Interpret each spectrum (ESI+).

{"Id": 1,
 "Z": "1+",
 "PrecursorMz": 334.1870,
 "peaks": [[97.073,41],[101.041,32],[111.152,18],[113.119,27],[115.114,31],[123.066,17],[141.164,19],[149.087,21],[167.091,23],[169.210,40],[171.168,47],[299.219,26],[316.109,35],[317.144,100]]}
No confident formula. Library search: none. RT = 4 s

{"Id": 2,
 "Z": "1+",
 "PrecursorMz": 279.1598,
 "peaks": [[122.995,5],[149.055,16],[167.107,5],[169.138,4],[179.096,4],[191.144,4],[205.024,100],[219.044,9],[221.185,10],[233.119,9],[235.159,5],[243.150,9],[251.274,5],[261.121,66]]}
Tentative composition C16H23O4+. Some main peaks are unassigned, so the spectrum may be mixed. RT = 10 s

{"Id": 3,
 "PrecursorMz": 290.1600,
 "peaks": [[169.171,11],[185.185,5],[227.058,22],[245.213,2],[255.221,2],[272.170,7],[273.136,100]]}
Composition C13H24NO6+; not identified further. This scan alone may not settle the call. RT = 23 s

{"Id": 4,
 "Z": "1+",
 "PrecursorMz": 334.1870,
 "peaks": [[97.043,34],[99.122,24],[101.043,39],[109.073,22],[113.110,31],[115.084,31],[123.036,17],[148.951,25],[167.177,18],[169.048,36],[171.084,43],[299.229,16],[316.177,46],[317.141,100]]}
Mass differences fit H2O to 316.177. No confident formula. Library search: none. RT = 27 s

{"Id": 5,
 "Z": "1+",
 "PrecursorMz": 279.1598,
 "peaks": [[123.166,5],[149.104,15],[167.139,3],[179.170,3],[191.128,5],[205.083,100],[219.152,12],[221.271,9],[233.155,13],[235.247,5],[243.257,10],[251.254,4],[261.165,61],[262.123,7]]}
Tentative composition C16H23O4+. Some main peaks are unassigned, so the spectrum may be mixed. RT = 34 s

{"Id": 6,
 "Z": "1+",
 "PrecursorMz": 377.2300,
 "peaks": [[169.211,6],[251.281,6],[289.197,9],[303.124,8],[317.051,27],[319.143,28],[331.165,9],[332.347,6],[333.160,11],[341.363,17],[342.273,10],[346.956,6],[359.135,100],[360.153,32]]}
Tentative composition C20H34NaO5+. This scan alone may not settle the call. Some main peaks are unassigned, so the spectrum may be mixed. RT = 35 s

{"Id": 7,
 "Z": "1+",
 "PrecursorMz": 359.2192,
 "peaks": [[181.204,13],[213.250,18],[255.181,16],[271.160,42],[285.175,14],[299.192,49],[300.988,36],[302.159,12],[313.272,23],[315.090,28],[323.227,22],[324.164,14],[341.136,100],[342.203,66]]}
Tentative composition C17H31N2O6+. This ion alone may not settle the call. Some main peaks are unassigned, so the spectrum may be mixed. RT = 38 s

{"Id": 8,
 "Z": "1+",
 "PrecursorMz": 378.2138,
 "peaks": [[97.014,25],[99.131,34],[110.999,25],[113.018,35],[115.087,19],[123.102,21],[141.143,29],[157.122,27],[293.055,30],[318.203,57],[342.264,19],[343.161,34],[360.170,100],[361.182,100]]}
Tentative composition C17H32NO8+. This scan alone may not settle the call. RT = 47 s

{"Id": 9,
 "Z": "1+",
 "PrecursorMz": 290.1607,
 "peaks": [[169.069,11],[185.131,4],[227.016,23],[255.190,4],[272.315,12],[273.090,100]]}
Composition C13H24NO6+; not identified further. This scan alone may not settle the call. Some main peaks are unassigned, so the spectrum may be mixed. RT = 49 s

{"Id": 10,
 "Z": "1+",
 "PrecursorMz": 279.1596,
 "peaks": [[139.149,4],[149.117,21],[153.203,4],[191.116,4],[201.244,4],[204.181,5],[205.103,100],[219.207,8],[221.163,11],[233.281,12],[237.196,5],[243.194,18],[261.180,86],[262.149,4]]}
Tentative composition C16H23O4+. Some main peaks are unassigned, so the spectrum may be mixed. RT = 59 s

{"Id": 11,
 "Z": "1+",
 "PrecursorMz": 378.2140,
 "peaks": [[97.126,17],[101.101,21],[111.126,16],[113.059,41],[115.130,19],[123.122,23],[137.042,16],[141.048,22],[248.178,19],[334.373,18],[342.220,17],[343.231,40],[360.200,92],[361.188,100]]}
Tentative composition C18H28N5O4+. RT = 68 s

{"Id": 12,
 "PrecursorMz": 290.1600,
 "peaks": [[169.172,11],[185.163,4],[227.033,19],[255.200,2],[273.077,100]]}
Composition C13H24NO6+; not identified further. This scan alone may not settle the call. Some main peaks are unassigned, so the spectrum may be mixed. RT = 72 s

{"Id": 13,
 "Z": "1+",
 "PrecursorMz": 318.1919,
 "peaks": [[99.044,12,"C5H7O2+"],[101.074,6],[109.125,5],[113.094,5],[127.171,5],[137.131,4],[141.113,4],[157.090,21],[165.146,4],[169.129,9],[243.020,9],[283.216,12],[300.053,9],[301.165,100,"C15H25O6+ loss of NH3"]]}
Tentative composition C15H28NO6+. Estimated probability 0.83. RT = 81 s

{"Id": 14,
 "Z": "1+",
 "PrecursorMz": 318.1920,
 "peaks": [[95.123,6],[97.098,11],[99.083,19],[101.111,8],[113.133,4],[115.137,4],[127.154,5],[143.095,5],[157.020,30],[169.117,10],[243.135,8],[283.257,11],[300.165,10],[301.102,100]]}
Composition C15H28NO6+; not identified further. This scan alone may not settle the call. Some main peaks are unassigned, so the spectrum may be mixed. RT = 105 s

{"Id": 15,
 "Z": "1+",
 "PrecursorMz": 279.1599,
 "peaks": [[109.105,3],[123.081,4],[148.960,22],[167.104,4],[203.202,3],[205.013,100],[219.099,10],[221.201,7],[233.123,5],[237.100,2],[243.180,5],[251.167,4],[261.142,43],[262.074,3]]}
Composition C16H23O4+; not identified further. This scan alone may not settle the call. Some main peaks are unassigned, so the spectrum may be mixed. RT = 109 s

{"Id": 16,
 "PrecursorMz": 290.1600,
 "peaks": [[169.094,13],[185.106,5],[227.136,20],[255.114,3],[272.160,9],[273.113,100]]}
Composition C13H24NO6+; not identified further. This scan alone may not settle the call. Some main peaks are unassigned, so the spectrum may be mixed. RT = 111 s

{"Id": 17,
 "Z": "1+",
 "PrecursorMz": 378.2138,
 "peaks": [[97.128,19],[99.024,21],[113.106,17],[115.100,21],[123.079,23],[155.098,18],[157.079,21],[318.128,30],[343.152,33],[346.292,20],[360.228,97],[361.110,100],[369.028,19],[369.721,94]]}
Tentative composition C17H32NO8+. This scan alone may not settle the call. Some main peaks are unassigned, so the spectrum may be mixed. RT = 122 s

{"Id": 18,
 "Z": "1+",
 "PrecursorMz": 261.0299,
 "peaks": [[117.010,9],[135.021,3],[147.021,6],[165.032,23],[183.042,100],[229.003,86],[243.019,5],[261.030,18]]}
Reads as metal adduct ion. Estimated probability 0.72. RT = 137 s

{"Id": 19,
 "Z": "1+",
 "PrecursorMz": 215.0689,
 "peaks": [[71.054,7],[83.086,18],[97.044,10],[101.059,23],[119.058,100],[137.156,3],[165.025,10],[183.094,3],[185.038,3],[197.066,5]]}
Tentative composition C11H12NaO3+. This scan alone may not settle the call. Some main peaks are unassigned, so the spectrum may be mixed. RT = 138 s

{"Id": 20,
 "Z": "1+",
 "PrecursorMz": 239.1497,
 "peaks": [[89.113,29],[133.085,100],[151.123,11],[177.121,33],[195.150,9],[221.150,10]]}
Composition C10H23O6+; not identified further. This scan alone may not settle the call. RT = 148 s

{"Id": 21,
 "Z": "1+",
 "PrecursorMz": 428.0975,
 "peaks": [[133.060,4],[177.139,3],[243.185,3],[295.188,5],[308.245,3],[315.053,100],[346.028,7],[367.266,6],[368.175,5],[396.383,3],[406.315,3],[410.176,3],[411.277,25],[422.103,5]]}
Tentative composition C21H23BrN3O2+. This scan alone may not settle the call. RT = 152 s

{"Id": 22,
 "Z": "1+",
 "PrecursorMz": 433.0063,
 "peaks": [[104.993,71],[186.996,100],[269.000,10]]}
Likely salt cluster ion: C10H15O10Na6+. Estimated probability 0.87. RT = 158 s

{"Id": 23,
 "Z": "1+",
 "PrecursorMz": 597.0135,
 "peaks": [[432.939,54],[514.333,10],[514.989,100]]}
Reads as inorganic or metal-containing ion. Estimated probability 0.65. RT = 160 s

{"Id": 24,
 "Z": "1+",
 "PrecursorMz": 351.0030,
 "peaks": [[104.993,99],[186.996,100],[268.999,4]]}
Likely salt cluster ion: C8H12O8Na5+. Estimated probability 0.97. RT = 162 s

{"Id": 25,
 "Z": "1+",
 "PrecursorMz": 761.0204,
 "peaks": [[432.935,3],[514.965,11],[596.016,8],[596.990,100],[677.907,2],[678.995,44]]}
Likely salt cluster ion: C18H27O18Na10+. This scan alone may not settle the call. Estimated probability 0.84. RT = 163 s

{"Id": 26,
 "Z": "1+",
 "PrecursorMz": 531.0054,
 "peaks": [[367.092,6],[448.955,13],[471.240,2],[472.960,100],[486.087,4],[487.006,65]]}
Reads as inorganic or metal-containing ion. This scan alone may not settle the call. Estimated probability 0.75. RT = 166 s

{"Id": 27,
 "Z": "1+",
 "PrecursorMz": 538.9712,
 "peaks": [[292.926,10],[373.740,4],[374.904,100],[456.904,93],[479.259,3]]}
Reads as inorganic or metal-containing ion. Estimated probability 0.65. RT = 166 s

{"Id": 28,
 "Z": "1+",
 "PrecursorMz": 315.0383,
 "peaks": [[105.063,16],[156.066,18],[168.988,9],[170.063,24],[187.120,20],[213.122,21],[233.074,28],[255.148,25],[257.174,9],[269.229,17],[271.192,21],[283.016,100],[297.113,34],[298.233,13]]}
Tentative composition C7H18NaO8P2+. This scan alone may not settle the call. RT = 168 s

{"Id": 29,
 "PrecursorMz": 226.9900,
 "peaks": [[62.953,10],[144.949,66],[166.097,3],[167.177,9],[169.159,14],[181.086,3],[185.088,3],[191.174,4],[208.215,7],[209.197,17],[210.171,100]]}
Reads as inorganic or metal-containing ion. This scan alone may not settle the call. Estimated probability 0.54. RT = 169 s

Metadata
Acquired on: LTQ Velos ETD
Study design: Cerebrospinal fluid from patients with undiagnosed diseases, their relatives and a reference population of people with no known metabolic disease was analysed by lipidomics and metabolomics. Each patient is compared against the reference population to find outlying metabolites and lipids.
Run type: pooled QC
Method: LC-MS/MS lipidomics, positive mode
Data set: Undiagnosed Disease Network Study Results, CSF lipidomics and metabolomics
